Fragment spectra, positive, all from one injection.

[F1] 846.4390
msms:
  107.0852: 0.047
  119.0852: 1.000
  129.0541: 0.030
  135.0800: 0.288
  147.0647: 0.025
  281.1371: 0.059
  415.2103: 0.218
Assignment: Best ion formula, uncertain: C48H64NO12+. Another ion of the same compound would help confirm this. Estimated probability 0.65. RT = 269 s.
Fragment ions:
- m/z 107.0852 C8H11+
- m/z 119.0852 C9H11+
- m/z 135.0800 C9H11O+
- m/z 281.1371 C15H21O5+
- m/z 415.2103 C24H31O6+

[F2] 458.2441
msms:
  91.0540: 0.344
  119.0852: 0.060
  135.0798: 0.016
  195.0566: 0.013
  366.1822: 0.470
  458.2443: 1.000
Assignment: Low-mass fragments fit 119.0852 C9H11+, 91.0540 C7H7+. Commonly read as 91.0540 (benzyl or tropylium), though other structures fit. Candidate ion formulas, none certain: C26H37NO4P+ (100% of fragment height). RT = 270 s

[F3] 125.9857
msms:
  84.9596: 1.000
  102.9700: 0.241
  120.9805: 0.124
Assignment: Reads as calcium adduct ion (CaC3H4NO2+). Estimated probability 0.65. RT = 272 s

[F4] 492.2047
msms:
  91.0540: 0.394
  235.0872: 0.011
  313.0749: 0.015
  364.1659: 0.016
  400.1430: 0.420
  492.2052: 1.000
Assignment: Low-mass fragments fit 91.0540 C7H7+. Commonly read as 91.0540 (benzyl or tropylium), though other structures fit. Candidate ion formulas, none certain: C25H34NO7S+ (100% of fragment height). RT = 272 s

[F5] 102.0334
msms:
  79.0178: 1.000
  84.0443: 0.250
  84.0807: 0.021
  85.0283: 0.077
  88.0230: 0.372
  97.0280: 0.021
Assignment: Unassigned. RT = 273 s

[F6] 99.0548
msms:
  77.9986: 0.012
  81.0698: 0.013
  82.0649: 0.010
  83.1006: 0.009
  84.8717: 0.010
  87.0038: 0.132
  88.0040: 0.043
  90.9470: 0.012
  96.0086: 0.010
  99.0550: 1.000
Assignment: Best ion formula, uncertain: C4H7N2O+. RT = 274 s

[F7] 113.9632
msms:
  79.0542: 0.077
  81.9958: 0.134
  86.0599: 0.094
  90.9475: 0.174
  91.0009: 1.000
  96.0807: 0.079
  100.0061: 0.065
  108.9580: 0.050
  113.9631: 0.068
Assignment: Unknown. RT = 276 s

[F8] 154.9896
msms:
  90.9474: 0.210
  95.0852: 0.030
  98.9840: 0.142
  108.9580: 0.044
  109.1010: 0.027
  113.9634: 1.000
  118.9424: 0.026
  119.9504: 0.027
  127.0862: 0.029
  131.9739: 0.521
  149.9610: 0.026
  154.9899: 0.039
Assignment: Reads as inorganic or metal-containing ion. Estimated probability 0.80. RT = 281 s

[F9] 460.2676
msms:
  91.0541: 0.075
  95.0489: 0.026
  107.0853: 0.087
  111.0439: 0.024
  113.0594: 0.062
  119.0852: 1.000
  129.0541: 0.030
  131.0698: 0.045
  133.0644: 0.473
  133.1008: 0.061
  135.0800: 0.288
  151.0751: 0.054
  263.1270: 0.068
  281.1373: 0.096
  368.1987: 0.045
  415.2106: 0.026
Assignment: Ion C26H38NO6+, likely [M+NH4]+ of C26H34O6; structure open. This scan alone may not settle the call. Estimated probability 0.76. RT = 283 s.
Fragment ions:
- m/z 91.0541 C7H7+
- m/z 107.0853 C8H11+
- m/z 113.0594 C6H9O2+
- m/z 119.0852 C9H11+
- m/z 131.0698 C6H11O3+
- m/z 133.0644 C9H9O+
- m/z 133.1008 C10H13+
- m/z 135.0800 C9H11O+
- m/z 151.0751 C9H11O2+
- m/z 263.1270 C15H19O4+
- m/z 281.1373 C15H21O5+

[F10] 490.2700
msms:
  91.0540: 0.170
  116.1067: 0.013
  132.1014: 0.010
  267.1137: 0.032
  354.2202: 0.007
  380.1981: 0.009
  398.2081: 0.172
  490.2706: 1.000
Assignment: Low-mass fragments fit 91.0540 C7H7+. Commonly read as 91.0540 (benzyl or tropylium), though other structures fit. Candidate ion formulas, none certain: C27H41NO5P+ (100% of fragment height). RT = 283 s

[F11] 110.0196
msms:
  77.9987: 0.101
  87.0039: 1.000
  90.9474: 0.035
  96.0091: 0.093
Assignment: Reads as magnesium adduct ion (MgC2H4N3O+). Estimated probability 0.92. RT = 287 s

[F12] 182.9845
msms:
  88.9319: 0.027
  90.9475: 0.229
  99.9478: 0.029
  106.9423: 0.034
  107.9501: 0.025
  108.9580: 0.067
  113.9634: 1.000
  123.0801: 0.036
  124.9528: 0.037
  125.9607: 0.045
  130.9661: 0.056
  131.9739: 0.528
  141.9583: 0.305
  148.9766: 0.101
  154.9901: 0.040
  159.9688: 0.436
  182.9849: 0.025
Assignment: Reads as iron adduct ion (FeC5H7N2O2+). Estimated probability 0.91. RT = 291 s

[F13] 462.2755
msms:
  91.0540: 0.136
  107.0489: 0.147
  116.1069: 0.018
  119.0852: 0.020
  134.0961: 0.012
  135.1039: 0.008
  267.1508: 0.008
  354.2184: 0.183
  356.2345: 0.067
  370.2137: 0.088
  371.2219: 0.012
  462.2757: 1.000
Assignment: Low-mass fragments fit 134.0961 C9H12N+, 119.0852 C9H11+, 116.1069 C6H14NO+, 91.0540 C7H7+. Commonly read as 91.0540 (benzyl or tropylium), though other structures fit. Candidate ion formulas, none certain: C26H41NO4P+ (100% of fragment height). RT = 291 s

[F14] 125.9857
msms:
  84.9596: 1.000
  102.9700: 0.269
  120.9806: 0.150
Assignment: Reads as calcium adduct ion (CaC3H4NO2+). Estimated probability 0.65. RT = 292 s

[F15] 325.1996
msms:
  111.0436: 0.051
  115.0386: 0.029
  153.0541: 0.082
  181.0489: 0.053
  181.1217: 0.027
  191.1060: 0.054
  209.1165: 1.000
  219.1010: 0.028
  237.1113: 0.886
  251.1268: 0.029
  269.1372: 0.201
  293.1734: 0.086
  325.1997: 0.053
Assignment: Ion C18H29O5+, likely [M+H]+ of C18H28O5; structure open. Estimated probability 0.84. RT = 293 s.
Fragment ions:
- m/z 111.0436 C6H7O2+
- m/z 153.0541 C8H9O3+
- m/z 181.0489 C9H9O4+
- m/z 191.1060 C12H15O2+
- m/z 209.1165 C12H17O3+
- m/z 237.1113 C13H17O4+ (C5H12O lost)
- m/z 269.1372 C14H21O5+ (C4H8 lost)
- m/z 293.1734 C17H25O4+ (CH4O lost)
- m/z 325.1997 C18H29O5+ (precursor)

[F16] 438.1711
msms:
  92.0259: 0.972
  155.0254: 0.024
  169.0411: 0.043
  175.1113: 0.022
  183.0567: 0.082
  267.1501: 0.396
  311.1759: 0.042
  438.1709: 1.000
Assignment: Unknown. RT = 293 s

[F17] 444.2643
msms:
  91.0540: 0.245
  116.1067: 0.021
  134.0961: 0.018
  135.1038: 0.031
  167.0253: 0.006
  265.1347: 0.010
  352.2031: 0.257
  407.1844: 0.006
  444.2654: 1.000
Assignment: Low-mass fragments fit 134.0961 C9H12N+, 91.0540 C7H7+. Commonly read as 91.0540 (benzyl or tropylium), though other structures fit. Candidate ion formulas, none certain: C27H39ClNO2+ (96% of fragment height). RT = 295 s

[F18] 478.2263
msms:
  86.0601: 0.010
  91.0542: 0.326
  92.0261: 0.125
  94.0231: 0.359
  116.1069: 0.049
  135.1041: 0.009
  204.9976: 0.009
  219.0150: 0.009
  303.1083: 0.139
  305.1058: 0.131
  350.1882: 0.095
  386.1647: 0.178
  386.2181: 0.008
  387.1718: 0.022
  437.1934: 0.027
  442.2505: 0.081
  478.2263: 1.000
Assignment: Losses from the precursor: HCl to 442.2505. Low-mass fragments fit 116.1069 C6H14NO+, 91.0542 C7H7+. Commonly read as 91.0542 (benzyl or tropylium), though other structures fit. RT = 296 s

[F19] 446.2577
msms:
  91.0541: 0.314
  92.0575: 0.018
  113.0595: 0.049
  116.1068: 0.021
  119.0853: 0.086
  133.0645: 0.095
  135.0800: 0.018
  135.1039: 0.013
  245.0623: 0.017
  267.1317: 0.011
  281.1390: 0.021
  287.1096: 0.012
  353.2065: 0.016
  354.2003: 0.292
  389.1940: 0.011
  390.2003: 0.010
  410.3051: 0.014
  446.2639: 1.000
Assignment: Low-mass fragments fit 119.0853 C9H11+, 116.1068 C6H14NO+, 91.0541 C7H7+. Commonly read as 91.0541 (benzyl or tropylium), though other structures fit. RT = 299 s

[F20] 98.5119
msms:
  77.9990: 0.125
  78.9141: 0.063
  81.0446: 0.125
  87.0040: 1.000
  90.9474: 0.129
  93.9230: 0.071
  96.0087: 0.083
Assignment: Unassigned. RT = 301 s

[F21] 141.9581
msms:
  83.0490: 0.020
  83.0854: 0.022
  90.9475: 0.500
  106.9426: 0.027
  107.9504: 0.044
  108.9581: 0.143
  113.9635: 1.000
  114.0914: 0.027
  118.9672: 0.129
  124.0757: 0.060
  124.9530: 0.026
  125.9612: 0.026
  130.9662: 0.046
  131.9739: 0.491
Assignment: Reads as inorganic or metal-containing ion. Estimated probability 0.80. RT = 303 s

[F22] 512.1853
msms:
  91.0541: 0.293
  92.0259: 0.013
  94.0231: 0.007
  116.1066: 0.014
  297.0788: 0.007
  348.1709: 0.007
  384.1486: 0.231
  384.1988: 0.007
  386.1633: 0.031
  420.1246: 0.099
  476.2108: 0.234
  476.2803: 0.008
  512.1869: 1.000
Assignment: Losses from the precursor: HCl to 476.2108. Low-mass fragments fit 91.0541 C7H7+. Commonly read as 91.0541 (benzyl or tropylium), though other structures fit. RT = 307 s

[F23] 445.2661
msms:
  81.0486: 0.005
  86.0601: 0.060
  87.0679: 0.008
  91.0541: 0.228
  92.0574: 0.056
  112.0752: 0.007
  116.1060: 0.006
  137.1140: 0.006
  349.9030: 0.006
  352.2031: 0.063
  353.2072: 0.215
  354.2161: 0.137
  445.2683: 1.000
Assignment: Low-mass fragments fit 91.0541 C7H7+, 86.0601 C4H8NO+. Commonly read as 91.0541 (benzyl or tropylium), though other structures fit. Candidate ion formulas, none certain: C25H37N2O5+ (91% of fragment height). RT = 307 s

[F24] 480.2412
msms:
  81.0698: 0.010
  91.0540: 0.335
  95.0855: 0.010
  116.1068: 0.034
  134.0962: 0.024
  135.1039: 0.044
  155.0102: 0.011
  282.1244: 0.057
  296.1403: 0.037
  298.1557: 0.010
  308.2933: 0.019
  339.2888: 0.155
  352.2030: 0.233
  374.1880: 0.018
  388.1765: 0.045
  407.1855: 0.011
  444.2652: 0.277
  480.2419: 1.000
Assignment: Losses from the precursor: HCl to 444.2652. Low-mass fragments fit 134.0962 C9H12N+, 91.0540 C7H7+. Commonly read as 91.0540 (benzyl or tropylium), though other structures fit. RT = 307 s

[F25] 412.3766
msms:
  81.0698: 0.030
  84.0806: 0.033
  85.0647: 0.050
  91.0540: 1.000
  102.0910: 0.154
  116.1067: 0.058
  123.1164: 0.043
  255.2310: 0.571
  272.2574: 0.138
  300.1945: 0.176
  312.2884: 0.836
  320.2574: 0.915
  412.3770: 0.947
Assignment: Ion C25H50NO3+, likely [M+H]+ of C25H49NO3; structure open. This scan alone may not settle the call. Estimated probability 0.76. RT = 309 s.
Chance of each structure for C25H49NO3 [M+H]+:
- CCCCCCCCCCCCCC(=O)OCCN1C(C)(C)CC(O)CC1(C)C (in silico) 0.15
- not listed 0.85
Fragment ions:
- m/z 85.0647 C5H9O+
- m/z 91.0540 C7H7+
- m/z 102.0910 C5H12NO+
- m/z 116.1067 C6H14NO+
- m/z 123.1164 C9H15+
- m/z 255.2310 C16H31O2+
- m/z 272.2574 C16H34NO2+
- m/z 312.2884 C19H38NO2+
- m/z 412.3770 C25H50NO3+ (precursor)

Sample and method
Sample origin: Homo sapiens
MS platform: Q Exactive
Method: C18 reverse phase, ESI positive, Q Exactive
Material: tooth powder
Clinical group: no disease reported
Extract: methanol-water (1:1)
Data set: phase2 1000 teeth
